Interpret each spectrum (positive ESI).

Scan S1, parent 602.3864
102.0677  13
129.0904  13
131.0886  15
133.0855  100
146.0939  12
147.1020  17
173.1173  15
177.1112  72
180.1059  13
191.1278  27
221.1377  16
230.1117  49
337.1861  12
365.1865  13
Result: By mass alone: 173.1173 C9H17O3+, 147.1020 C7H15O3+. No confident formula. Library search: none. Elutes at 7.0 min.

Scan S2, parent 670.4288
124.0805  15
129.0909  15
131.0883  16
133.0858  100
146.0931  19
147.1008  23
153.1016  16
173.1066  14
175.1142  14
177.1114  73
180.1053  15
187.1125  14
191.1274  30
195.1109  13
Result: By mass alone: 173.1066 C11H13N2+, 133.0858 C6H13O3+, 129.0909 C7H13O2+. No confident formula. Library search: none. Elutes at 7.0 min.

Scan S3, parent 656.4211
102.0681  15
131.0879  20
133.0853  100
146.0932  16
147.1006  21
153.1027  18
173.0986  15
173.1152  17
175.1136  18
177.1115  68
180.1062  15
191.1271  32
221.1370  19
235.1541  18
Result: Ion formula probably C31H62NO13+. Elutes at 7.0 min.
Fragment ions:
  133.0853: C6H13O3+
  147.1006: C7H15O3+
  177.1115: C8H17O4+
  191.1271: C9H19O4+
  221.1370: C10H21O5+
  235.1541: C11H23O5+

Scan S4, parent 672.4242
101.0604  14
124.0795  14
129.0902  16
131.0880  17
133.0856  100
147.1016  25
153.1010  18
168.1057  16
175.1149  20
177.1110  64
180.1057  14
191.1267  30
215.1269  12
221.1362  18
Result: By mass alone: 147.1016 C7H15O3+, 101.0604 C5H9O2+. No confident formula. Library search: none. Elutes at 7.0 min.

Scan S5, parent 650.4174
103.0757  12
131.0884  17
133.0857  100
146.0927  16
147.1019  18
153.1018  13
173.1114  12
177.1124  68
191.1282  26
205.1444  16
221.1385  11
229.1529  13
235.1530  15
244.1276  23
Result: By mass alone: 147.1019 C7H15O3+, 103.0757 C5H11O2+. No confident formula. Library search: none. Elutes at 7.1 min.

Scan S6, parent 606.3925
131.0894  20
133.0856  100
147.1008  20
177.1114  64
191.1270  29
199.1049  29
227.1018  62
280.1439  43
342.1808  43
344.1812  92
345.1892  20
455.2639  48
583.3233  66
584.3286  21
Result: No confident formula. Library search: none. Elutes at 7.1 min.

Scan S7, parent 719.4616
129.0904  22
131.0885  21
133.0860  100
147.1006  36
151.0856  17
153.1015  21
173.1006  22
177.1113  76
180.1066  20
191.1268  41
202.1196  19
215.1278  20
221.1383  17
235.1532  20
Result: By mass alone: 133.0860 C6H13O3+. No confident formula. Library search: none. Elutes at 7.1 min.

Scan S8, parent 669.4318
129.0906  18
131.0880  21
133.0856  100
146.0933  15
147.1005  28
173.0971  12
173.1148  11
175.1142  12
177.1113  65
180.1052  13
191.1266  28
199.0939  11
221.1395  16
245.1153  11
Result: No confident formula. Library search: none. Elutes at 7.2 min.

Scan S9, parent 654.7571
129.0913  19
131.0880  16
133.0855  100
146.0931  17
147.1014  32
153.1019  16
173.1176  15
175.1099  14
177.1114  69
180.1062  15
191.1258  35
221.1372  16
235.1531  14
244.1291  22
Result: By mass alone: 173.1176 C9H17O3+, 147.1014 C7H15O3+, 129.0913 C7H13O2+. No confident formula. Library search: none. Elutes at 7.2 min.

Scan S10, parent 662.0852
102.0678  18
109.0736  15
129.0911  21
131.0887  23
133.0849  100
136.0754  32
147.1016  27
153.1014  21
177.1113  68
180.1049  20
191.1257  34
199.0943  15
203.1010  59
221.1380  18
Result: By mass alone: 147.1016 C7H15O3+, 129.0911 C7H13O2+. No confident formula. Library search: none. Elutes at 7.2 min.

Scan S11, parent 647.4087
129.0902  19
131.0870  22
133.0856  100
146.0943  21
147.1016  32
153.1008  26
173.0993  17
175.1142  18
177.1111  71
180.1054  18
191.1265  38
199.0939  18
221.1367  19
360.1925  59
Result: By mass alone: 147.1016 C7H15O3+. No confident formula. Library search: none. Elutes at 7.2 min.

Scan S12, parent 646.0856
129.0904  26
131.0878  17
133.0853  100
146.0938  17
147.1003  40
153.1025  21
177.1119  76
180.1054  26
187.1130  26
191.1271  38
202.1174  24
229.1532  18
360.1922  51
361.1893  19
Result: By mass alone: 153.1025 C8H13N2O+. No confident formula. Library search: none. Elutes at 7.2 min.

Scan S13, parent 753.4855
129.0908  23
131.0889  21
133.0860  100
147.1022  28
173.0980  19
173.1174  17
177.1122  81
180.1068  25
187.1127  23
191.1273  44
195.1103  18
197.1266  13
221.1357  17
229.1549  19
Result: By mass alone: 173.1174 C9H17O3+, 133.0860 C6H13O3+. No confident formula. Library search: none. Elutes at 7.3 min.

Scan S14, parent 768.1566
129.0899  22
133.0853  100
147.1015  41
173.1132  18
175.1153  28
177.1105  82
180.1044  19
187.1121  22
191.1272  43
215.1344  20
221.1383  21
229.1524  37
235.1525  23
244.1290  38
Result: By mass alone: 147.1015 C7H15O3+. No confident formula. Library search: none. Elutes at 7.3 min.

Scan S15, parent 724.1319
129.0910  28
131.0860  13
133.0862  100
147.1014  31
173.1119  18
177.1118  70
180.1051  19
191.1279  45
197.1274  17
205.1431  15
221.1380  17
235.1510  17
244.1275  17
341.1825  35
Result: By mass alone: 147.1014 C7H15O3+, 133.0862 C6H13O3+, 131.0860 C10H11+, 129.0910 C7H13O2+. No confident formula. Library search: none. Elutes at 7.3 min.

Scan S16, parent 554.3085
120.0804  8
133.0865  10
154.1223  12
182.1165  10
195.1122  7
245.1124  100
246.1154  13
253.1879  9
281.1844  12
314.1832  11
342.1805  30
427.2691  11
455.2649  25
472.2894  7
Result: By mass alone: 133.0865 C6H13O3+, 120.0804 C8H10N+. No confident formula. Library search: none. Elutes at 7.4 min.

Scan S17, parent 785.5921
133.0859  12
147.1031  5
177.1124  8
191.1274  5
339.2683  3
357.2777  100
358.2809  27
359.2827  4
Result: Ion formula C48H81O8+; adduct and structure open. This scan alone may not settle the call. Elutes at 7.4 min.
Fragment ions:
  191.1274: C9H19O4+
  357.2777: C24H37O2+

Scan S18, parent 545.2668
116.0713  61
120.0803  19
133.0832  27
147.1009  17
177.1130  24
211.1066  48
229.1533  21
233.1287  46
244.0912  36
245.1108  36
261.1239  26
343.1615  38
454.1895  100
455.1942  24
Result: By mass alone: 120.0803 C8H10N+. No confident formula. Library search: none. Elutes at 7.5 min.

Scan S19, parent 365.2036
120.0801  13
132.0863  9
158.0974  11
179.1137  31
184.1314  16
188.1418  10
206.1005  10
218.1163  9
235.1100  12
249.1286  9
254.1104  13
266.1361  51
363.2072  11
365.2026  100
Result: By mass alone: 120.0801 C8H10N+. No confident formula. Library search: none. Elutes at 7.5 min.

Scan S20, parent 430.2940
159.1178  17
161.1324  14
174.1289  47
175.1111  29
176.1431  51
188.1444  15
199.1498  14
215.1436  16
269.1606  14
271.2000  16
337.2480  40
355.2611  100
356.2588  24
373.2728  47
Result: Ion formula probably C26H40NO4+. Elutes at 7.7 min.
Fragment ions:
  161.1324: C12H17+
  175.1111: C12H15O+
  176.1431: C12H18N+
  215.1436: C15H19O+
  269.1606: C14H23NO4+•
  355.2611: C24H35O2+
  356.2588: C23H34NO2+
  373.2728: C24H37O3+

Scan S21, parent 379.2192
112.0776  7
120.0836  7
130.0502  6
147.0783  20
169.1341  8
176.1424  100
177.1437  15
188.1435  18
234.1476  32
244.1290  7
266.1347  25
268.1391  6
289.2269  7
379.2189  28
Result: By mass alone: 169.1341 C9H17N2O+, 130.0502 C5H8NO3+. No confident formula. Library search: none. Elutes at 7.8 min.

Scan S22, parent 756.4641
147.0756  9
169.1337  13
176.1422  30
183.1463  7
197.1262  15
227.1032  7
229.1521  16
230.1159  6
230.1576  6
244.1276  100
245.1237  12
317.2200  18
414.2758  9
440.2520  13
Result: By mass alone: 169.1337 C9H17N2O+, 147.0756 C5H11N2O3+. No confident formula. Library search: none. Elutes at 7.9 min.

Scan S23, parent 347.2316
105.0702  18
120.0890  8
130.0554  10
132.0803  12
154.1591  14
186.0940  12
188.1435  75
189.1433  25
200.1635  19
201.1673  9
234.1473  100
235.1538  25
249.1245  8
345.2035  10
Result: Likely formula C20H30N2O3 ([M+H]+, ion C20H31N2O3+). Likely class: Carboxylic acids and derivatives. This scan alone may not settle the call. Elutes at 7.9 min.
Chance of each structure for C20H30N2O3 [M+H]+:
  CC(C)CC(NC(Cc1ccccc1)C(=O)N1CCCCC1)C(=O)O (in silico), p=10%
  none of these, p=90%
Fragment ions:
  105.0702: C8H9+
  132.0803: C9H10N+
  154.1591: C10H20N+
  188.1435: C13H18N+
  200.1635: C11H22NO2+
  234.1473: C14H20NO2+

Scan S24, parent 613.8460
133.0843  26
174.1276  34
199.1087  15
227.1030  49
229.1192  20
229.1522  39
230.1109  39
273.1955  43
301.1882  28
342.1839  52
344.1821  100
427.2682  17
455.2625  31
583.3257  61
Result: By mass alone: 174.1276 C12H16N+. No confident formula. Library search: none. Elutes at 8.0 min.

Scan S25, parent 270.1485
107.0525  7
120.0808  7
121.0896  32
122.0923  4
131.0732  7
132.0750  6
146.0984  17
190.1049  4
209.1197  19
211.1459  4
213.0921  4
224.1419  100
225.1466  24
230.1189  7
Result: Precursor loses CH2O2 to 224.1419. By mass alone: 120.0808 C8H10N+. No confident formula. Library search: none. Elutes at 8.1 min.

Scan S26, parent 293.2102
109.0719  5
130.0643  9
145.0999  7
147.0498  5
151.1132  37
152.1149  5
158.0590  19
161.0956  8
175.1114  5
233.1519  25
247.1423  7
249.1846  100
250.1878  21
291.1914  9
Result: Likely formula C18H28O3 ([M+H]+, ion C18H29O3+). Elutes at 8.1 min.
Fragment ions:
  145.0999: C11H13+
  161.0956: C11H13O+
  175.1114: C12H15O+
  233.1519: C15H21O2+
  249.1846: C16H25O2+

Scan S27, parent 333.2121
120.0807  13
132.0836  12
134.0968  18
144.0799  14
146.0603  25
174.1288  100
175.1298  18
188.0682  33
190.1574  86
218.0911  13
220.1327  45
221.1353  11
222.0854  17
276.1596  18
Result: By mass alone: 134.0968 C9H12N+, 120.0807 C8H10N+. No confident formula. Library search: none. Elutes at 8.1 min.

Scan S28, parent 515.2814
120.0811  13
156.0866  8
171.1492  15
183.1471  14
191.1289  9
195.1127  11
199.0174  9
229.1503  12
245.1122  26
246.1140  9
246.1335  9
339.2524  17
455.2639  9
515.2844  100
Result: By mass alone: 171.1492 C9H19N2O+, 120.0811 C8H10N+. No confident formula. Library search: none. Elutes at 8.1 min.

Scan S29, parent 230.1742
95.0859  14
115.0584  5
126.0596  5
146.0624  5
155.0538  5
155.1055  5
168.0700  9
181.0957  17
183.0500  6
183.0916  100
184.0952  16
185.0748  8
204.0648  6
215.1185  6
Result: Ion formula probably C12H24NO3+. Some main peaks are unassigned, so the spectrum may be mixed. Elutes at 8.2 min.

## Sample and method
Instrument: maXis
Medium: BHI liquid medium
Run type: medium control
Method: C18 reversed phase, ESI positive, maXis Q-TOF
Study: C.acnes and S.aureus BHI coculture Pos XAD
